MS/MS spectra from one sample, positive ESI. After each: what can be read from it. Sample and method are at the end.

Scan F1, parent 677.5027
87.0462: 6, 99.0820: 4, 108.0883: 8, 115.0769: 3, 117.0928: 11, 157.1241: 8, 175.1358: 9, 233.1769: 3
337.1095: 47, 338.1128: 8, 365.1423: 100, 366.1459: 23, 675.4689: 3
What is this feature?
Tentative composition C37H70N2NaO7+. This scan alone may not settle the call. tR 539 s.

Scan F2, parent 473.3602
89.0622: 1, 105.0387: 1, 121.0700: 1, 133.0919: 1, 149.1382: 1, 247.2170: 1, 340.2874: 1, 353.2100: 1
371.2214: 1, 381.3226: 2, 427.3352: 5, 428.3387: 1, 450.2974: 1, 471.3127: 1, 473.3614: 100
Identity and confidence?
Tentative composition C30H49O4+. This scan alone may not settle the call. tR 427 s.

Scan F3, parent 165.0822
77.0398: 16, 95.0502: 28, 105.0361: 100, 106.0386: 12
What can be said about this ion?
Tentative composition C10H11O2+. The selected precursor is its M+2 isotope peak. tR 406 s.

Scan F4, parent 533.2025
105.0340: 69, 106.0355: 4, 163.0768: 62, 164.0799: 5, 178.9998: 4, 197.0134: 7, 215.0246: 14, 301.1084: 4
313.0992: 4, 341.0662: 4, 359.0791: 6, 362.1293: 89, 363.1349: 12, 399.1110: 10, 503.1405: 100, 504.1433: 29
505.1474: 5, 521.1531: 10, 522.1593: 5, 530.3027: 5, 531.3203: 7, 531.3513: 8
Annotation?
Tentative composition C26H26FN8O4+. This spectrum alone may not be enough to confirm it. (p = 0.52). tR 396 s.
Chance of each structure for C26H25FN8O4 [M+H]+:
- C#CCN(Cc1cc2c(=O)[nH]c(C)nc2cc1C)c1ccc(C(=O)NC(CCc2nn[nH]n2)C(=O)O)c(F)c1, p=0.36
- other, p=0.64

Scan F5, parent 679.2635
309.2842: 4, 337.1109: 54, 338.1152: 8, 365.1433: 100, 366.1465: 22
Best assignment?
Formula candidates: C33H43O15+, score 0.27. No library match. tR 509 s.

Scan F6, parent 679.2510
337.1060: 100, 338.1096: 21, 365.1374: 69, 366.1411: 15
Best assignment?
Ion C38H40NaO10+, likely [2M+Na]+ of C19H20O5; structure open. This ion alone may not settle the call. (p = 0.72). tR 394 s.

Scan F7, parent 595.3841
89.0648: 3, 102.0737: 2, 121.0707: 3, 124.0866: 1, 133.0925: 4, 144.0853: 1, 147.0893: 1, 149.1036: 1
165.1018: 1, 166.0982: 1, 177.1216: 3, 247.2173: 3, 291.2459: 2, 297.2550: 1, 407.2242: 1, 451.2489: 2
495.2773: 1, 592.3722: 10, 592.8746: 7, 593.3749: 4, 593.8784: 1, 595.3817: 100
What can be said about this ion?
Tentative composition C31H56NaO9+. This scan alone may not settle the call. tR 420 s.

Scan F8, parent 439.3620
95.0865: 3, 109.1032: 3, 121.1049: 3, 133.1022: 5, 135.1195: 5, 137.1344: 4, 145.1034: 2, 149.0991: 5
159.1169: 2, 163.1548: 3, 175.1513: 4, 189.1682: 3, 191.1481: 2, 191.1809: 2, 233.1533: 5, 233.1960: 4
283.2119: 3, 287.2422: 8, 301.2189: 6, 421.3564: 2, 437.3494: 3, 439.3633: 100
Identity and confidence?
The ion is C30H47O2+. This scan alone may not settle the call. tR 544 s.

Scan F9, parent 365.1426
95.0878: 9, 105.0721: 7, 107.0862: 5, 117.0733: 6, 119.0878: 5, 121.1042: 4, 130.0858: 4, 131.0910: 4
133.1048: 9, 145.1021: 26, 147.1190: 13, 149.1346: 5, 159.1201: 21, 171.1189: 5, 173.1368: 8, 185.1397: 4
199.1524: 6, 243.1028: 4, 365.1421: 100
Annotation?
Fragments with one fitting formula: 149.1346 C11H17+. Formula candidates: C20H21N4OS+, score 0.18. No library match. tR 524 s.

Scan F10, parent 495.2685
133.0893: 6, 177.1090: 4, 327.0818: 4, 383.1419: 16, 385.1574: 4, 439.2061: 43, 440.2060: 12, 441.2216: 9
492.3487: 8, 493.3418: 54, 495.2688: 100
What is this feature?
Tentative composition C30H40O4P+. This scan alone may not settle the call. tR 483 s.

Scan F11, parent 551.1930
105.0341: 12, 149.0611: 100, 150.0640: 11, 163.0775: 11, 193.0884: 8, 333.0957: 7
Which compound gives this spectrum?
Ion C30H31O10+, likely [M+H]+ of C30H30O10; structure open. (p = 0.85). tR 403 s.
Peaks:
- 333.0957 C17H17O7+
- 193.0884 C11H13O3+
- 163.0775 C10H11O2+
- 149.0611 C9H9O2+
- 105.0341 C7H5O+
Chance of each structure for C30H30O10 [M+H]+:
- O=C(OCCOCCOC(=O)c1ccccc1C(=O)OCCOCCOC(=O)c1ccccc1)c1ccccc1 (in silico), p=0.19
- other, p=0.81

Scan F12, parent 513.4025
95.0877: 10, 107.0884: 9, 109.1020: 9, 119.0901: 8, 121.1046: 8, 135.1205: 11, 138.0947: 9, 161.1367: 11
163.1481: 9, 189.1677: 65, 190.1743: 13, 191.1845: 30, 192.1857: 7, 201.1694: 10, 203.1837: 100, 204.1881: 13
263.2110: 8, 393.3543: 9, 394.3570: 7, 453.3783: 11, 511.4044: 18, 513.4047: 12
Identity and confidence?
Losses from the precursor: C2H4O2 to 453.3783. Fragments with one fitting formula: 109.1020 C8H13+. Formula: undetermined. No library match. tR 531 s.

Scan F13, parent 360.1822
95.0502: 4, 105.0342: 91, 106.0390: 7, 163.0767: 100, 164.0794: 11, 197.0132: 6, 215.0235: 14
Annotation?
Tentatively Di(propylene glycol) dibenzoate, CC(COCC(C)OC(=O)c1ccccc1)OC(=O)c1ccccc1 (C20H22O5, [M+NH4]+). Class: Benzene and substituted derivatives. (p = 0.62). tR 397 s.
Peaks:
- 163.0767 C10H11O2+
- 105.0342 C7H5O+
- 95.0502 C6H7O+
Chance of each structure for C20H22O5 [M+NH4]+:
- Di(propylene glycol) dibenzoate, CC(COCC(C)OC(=O)c1ccccc1)OC(=O)c1ccccc1, p=0.62
- 2-(2-benzoyloxypropoxy)propyl benzoate, CC(COC(=O)c1ccccc1)OCC(C)OC(=O)c1ccccc1, p=0.14
- 2-(1-benzoyloxypropan-2-yloxy)propyl benzoate, CC(COC(=O)c1ccccc1)OC(C)COC(=O)c1ccccc1, p=0.06
- 3-(3-benzoyloxypropoxy)propyl benzoate, O=C(OCCCOCCCOC(=O)c1ccccc1)c1ccccc1, p=0.04
- other, p=0.14

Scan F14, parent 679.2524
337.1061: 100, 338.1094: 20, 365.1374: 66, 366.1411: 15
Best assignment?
Ion C38H40NaO10+, likely [2M+Na]+ of C19H20O5; structure open. This ion alone may not settle the call. (p = 0.78). tR 395 s.

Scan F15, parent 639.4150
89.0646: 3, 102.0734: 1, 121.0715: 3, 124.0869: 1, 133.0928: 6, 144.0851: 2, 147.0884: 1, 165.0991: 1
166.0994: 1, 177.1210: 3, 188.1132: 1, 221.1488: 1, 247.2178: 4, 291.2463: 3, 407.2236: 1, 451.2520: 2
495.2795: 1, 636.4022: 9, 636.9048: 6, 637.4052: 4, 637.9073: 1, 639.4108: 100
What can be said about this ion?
Tentative composition C33H60NaO10+. This scan alone may not settle the call. tR 418 s.

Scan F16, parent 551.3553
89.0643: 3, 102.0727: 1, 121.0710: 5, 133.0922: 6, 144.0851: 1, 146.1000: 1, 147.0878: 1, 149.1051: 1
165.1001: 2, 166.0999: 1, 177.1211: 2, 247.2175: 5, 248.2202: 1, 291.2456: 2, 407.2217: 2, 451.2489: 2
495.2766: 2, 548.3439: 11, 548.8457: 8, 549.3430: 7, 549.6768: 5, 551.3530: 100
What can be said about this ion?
Tentative composition C29H52NaO8+. This ion alone may not settle the call. tR 420 s.

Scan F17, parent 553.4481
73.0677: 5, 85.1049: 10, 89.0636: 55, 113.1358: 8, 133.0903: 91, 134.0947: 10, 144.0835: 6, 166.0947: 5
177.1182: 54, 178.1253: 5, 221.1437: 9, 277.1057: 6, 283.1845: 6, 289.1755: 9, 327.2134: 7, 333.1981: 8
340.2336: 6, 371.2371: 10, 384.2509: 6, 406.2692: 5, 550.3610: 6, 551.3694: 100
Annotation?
Tentative composition C28H61N2O8+. This ion alone may not settle the call. Some main peaks are unassigned, so the spectrum may be mixed. tR 437 s.

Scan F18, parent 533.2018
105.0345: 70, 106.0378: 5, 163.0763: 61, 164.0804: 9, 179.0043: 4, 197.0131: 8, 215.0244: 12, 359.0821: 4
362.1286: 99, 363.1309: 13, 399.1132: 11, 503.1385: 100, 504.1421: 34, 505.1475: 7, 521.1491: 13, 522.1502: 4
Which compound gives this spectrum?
Tentative composition C26H26FN8O4+. This spectrum alone may not be enough to confirm it. (p = 0.77). tR 394 s.
Chance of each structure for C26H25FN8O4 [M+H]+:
- C#CCN(Cc1cc2c(=O)[nH]c(C)nc2cc1C)c1ccc(C(=O)NC(CCc2nn[nH]n2)C(=O)O)c(F)c1, p=0.57
- other, p=0.43

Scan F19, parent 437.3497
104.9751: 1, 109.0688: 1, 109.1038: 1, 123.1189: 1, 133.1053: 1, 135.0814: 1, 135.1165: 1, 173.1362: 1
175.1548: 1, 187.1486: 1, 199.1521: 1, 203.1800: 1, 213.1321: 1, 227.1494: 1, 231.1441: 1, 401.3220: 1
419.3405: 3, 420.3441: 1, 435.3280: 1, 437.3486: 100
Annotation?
Losses from the precursor: H2O to 419.3405. Fragments with one fitting formula: 123.1189 C9H15+. Formula: undetermined. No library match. tR 532 s.

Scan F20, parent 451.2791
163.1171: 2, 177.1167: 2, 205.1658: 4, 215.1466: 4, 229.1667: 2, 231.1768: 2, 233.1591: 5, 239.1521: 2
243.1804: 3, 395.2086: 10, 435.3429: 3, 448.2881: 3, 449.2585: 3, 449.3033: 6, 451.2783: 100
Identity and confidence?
Tentative composition C27H40NaO4+. This ion alone may not settle the call. tR 470 s.

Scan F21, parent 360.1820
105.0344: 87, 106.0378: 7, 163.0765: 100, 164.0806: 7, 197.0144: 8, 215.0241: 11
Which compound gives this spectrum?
Tentatively Di(propylene glycol) dibenzoate, CC(COCC(C)OC(=O)c1ccccc1)OC(=O)c1ccccc1 (C20H22O5, [M+NH4]+). Class: Benzene and substituted derivatives. (p = 0.62). tR 402 s.
Peaks:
- 163.0765 C10H11O2+
- 105.0344 C7H5O+
Chance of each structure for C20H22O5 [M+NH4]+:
- Di(propylene glycol) dibenzoate, CC(COCC(C)OC(=O)c1ccccc1)OC(=O)c1ccccc1, p=0.62
- 2-(2-benzoyloxypropoxy)propyl benzoate, CC(COC(=O)c1ccccc1)OCC(C)OC(=O)c1ccccc1, p=0.14
- 2-(1-benzoyloxypropan-2-yloxy)propyl benzoate, CC(COC(=O)c1ccccc1)OC(C)COC(=O)c1ccccc1, p=0.06
- 3-(3-benzoyloxypropoxy)propyl benzoate, O=C(OCCCOCCCOC(=O)c1ccccc1)c1ccccc1, p=0.04
- other, p=0.14

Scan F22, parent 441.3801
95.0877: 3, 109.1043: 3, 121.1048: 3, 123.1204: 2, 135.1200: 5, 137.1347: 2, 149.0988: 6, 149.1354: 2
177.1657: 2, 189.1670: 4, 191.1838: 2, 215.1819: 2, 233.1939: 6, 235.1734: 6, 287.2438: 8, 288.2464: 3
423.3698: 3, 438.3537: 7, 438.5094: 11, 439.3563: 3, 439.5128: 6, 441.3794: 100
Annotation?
Losses from the precursor: H2O to 423.3698. Formula: undetermined. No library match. tR 536 s.

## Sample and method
Organism: Homo sapiens
Acquired on: maXis
Preparation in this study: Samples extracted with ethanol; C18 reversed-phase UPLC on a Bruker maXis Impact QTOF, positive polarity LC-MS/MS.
Material: skin swab
Method: C18 RP-UPLC maXis Impact positive mode
Clinical group: healthy late preterm infant
MassIVE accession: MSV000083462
